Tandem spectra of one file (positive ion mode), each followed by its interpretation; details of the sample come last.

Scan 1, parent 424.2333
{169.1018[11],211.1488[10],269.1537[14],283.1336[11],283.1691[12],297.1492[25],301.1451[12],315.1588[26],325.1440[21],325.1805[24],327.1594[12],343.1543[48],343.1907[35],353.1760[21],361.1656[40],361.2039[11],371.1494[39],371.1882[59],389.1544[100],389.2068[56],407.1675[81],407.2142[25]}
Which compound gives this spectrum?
C22H34NO7+; most likely C22H30O7 as [M+NH4]+. No structure assigned. Retention time: 5.9 min.

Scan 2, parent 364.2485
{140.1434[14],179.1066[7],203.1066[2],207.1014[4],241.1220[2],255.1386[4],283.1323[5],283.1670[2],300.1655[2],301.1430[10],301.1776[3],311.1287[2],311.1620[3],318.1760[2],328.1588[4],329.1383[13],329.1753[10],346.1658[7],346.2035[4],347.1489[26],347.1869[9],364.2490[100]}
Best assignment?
The ion is C21H34NO4+. A better scan would help confirm this. Retention time: 6.0 min.

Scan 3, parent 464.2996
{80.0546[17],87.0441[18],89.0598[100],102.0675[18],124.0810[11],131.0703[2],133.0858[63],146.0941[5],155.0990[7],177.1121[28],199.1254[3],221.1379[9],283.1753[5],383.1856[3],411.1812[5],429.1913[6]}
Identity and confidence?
Small ions: 133.0858 C6H13O3+, 89.0598 C4H9O2+, 87.0441 C4H7O2+. Commonly read as 133.0858 (polyethylene glycol unit), 89.0598 (polyethylene glycol unit), though other structures fit. Tentative formulas, best first: C26H42NO6+, score 0.11. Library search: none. Retention time: 6.1 min.

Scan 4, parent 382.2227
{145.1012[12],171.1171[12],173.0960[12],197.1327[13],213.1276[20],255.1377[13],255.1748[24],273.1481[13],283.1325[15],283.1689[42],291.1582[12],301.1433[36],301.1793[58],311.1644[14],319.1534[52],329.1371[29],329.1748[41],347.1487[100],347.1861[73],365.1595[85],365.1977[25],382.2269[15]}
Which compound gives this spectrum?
C20H32NO6+; most likely C20H28O6 as [M+NH4]+. No structure assigned. Retention time: 6.1 min.
Annotated peaks: 145.1012 C11H13+ | 171.1171 C13H15+ | 173.0960 C12H13O+ | 197.1327 C15H17+ | 255.1377 C17H19O2+ | 255.1748 C18H23O+ | 273.1481 C17H21O3+ | 283.1325 C18H19O3+ (C2H13NO3 lost) | 283.1689 C19H23O2+ (CH9NO4 lost) | 291.1582 C17H23O4+ (C3H9NO2 lost) | 301.1433 C18H21O4+ (C2H11NO2 lost) | 301.1793 C19H25O3+ (CH7NO3 lost) | 311.1644 C20H23O3+ (H9NO3 lost) | 319.1534 C18H23O5+ (C2H9NO lost) | 329.1748 C20H25O4+ (2 H2O + NH3 lost) | 347.1861 C20H27O5+ (H2O + NH3 lost) | 382.2269 C20H32NO6+ (precursor)

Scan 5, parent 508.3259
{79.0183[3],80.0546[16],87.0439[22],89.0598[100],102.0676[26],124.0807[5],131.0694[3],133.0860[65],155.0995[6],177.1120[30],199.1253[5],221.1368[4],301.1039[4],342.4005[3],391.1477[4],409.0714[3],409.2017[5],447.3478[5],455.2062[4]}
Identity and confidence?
Best ion formula, uncertain: C28H46NO7+. A better scan would help confirm this. Retention time: 6.2 min.
Annotated peaks: 87.0439 C4H7O2+

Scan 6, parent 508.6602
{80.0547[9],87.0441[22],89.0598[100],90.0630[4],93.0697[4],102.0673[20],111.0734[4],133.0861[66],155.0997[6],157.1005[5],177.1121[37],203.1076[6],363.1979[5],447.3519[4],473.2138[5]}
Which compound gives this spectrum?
Small ions: 157.1005 C12H13+, 133.0861 C6H13O3+, 89.0598 C4H9O2+, 87.0441 C4H7O2+. Commonly read as 133.0861 (polyethylene glycol unit), 89.0598 (polyethylene glycol unit), though other structures fit. No formula scored well. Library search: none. Retention time: 6.2 min.

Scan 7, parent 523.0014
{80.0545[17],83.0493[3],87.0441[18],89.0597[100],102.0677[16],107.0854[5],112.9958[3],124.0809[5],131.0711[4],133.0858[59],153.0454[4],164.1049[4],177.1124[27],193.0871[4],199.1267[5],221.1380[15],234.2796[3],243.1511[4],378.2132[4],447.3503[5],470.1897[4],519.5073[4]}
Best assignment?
Small ions: 133.0858 C6H13O3+, 89.0597 C4H9O2+, 87.0441 C4H7O2+. Commonly read as 133.0858 (polyethylene glycol unit), 89.0597 (polyethylene glycol unit), though other structures fit. No formula scored well. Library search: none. Retention time: 6.3 min.

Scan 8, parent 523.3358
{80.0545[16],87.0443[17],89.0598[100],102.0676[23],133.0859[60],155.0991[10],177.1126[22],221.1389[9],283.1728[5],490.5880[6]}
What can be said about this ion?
Small ions: 133.0859 C6H13O3+, 89.0598 C4H9O2+, 87.0443 C4H7O2+. Commonly read as 133.0859 (polyethylene glycol unit), 89.0598 (polyethylene glycol unit), though other structures fit. No formula scored well. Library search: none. Retention time: 6.3 min.

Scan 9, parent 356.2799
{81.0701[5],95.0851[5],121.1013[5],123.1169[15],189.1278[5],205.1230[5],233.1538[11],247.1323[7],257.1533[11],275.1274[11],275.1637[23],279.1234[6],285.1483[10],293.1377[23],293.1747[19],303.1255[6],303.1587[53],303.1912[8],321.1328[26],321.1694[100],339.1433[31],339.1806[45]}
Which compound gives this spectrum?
Small ions: 123.1169 C9H15+, 121.1013 C9H13+, 95.0851 C7H11+, 81.0701 C6H9+. No formula scored well. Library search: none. Retention time: 6.3 min.

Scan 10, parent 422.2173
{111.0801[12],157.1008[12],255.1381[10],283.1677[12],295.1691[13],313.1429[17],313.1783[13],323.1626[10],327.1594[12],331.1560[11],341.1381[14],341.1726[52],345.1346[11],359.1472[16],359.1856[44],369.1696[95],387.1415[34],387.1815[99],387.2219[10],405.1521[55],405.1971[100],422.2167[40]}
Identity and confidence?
C22H32NO7+; most likely C22H28O7 as [M+NH4]+. No structure assigned. Retention time: 6.3 min.
Annotated peaks: 111.0801 C7H11O+ | 157.1008 C12H13+ | 255.1381 C17H19O2+ | 295.1691 C20H23O2+ | 313.1429 C19H21O4+ | 327.1594 C20H23O4+ (C2H9NO3 lost) | 331.1560 C22H21NO2+• | 341.1381 C20H21O5+ (C2H11NO2 lost) | 345.1346 C19H21O6+ (C3H11NO lost) | 359.1856 C21H27O5+ (CH5NO2 lost) | 369.1696 C22H25O5+ (2 H2O + NH3 lost) | 387.1815 C22H27O6+ (H2O + NH3 lost) | 422.2167 C22H32NO7+ (precursor)

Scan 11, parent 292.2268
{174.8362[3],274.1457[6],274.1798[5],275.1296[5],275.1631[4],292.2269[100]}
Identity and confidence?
Best ion formula, uncertain: C18H30NO2+. A better scan would help confirm this. Retention time: 6.4 min.

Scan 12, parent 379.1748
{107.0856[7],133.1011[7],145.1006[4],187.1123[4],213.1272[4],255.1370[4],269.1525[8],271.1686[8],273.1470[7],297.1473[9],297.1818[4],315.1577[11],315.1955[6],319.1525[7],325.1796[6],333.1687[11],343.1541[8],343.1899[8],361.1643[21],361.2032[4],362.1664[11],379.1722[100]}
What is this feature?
Neutral losses: H2O to 361.1643, 2 H2O to 343.1541, CH2O2 to 333.1687, CH2O2 + H2O to 315.1577. Small ions: 145.1006 C11H13+, 133.1011 C10H13+, 107.0856 C8H11+. No formula scored well. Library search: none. Retention time: 6.4 min.

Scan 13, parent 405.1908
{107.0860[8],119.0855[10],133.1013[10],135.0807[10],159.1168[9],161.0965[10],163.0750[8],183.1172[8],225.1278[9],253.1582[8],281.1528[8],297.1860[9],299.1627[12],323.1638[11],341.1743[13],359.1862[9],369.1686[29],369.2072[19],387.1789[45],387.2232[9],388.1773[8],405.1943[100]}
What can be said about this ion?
Neutral losses: H2O to 387.1789, 2 H2O to 369.1686, CH2O2 + H2O to 341.1743, C6H12O6 to 225.1278. Small ions: 159.1168 C12H15+, 135.0807 C9H11O+, 133.1013 C10H13+, 119.0855 C9H11+, 107.0860 C8H11+. No formula scored well. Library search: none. Retention time: 6.5 min.

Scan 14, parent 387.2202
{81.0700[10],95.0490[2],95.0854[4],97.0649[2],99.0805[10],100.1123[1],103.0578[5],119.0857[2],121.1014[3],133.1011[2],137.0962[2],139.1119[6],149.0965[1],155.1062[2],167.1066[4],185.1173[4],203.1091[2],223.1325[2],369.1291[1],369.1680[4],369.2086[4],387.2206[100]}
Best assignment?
Neutral losses: H2O to 369.2086. Small ions: 149.0965 C10H13O+, 139.1119 C9H15O+, 137.0962 C9H13O+, 133.1011 C10H13+, 121.1014 C9H13+, 119.0857 C9H11+, 100.1123 C6H14N+, 99.0805 C6H11O+, 97.0649 C6H9O+, 95.0854 C7H11+, 95.0490 C6H7O+, 81.0700 C6H9+. No formula scored well. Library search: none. Retention time: 6.5 min.

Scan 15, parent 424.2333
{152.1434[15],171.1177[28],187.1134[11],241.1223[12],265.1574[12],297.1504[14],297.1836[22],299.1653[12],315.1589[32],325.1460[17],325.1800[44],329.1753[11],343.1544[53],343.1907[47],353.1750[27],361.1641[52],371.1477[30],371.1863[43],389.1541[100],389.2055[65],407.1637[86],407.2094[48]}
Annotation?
The ion is C22H34NO7+. A better scan would help confirm this. Retention time: 6.5 min.

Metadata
Source given for the study: environmental samples
Instrument: Q Exactive
Material: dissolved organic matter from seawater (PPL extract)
Extract: solid phase extraction (PPL), methanol
Method: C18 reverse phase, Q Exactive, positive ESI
Title: Lab ETNP 2017 and 2018
MassIVE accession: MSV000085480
